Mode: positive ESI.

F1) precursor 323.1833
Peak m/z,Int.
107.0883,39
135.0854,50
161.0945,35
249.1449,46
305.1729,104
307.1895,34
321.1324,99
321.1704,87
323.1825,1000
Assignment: Best ion formula, uncertain: C18H27O5+. This scan alone may not settle the call. It comes off at 247 s.

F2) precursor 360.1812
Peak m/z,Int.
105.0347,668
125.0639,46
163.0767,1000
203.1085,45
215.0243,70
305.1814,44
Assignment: [M+NH4]+ of C20H22O5; best candidate, uncertain: Di(propylene glycol) dibenzoate, CC(COCC(C)OC(=O)c1ccccc1)OC(=O)c1ccccc1. Class: Benzene and substituted derivatives. (p = 0.62). It comes off at 247 s.
Chance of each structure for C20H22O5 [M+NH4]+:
62% Di(propylene glycol) dibenzoate, CC(COCC(C)OC(=O)c1ccccc1)OC(=O)c1ccccc1
14% 2-(2-benzoyloxypropoxy)propyl benzoate, CC(COC(=O)c1ccccc1)OCC(C)OC(=O)c1ccccc1
6% 2-(1-benzoyloxypropan-2-yloxy)propyl benzoate, CC(COC(=O)c1ccccc1)OC(C)COC(=O)c1ccccc1
4% 3-(3-benzoyloxypropoxy)propyl benzoate, O=C(OCCCOCCCOC(=O)c1ccccc1)c1ccccc1
14% other
Assigned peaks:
105.0347 C7H5O+
163.0767 C10H11O2+ loss of C10H15NO3
203.1085 C13H15O2+ loss of C7H11NO3

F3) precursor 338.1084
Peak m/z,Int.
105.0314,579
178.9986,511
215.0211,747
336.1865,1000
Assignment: Best ion formula, uncertain: C18H18NaO5+. The selected precursor is its M+1 isotope peak. It comes off at 247 s.

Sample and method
Organism or sample type: Homo sapiens
Mass spectrometer: maXis
Preparation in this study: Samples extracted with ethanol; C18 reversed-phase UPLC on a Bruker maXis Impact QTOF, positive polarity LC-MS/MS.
Run details: method: C18 RP-UPLC maXis Impact positive mode; material: skin swab; clinical group: healthy late preterm infant
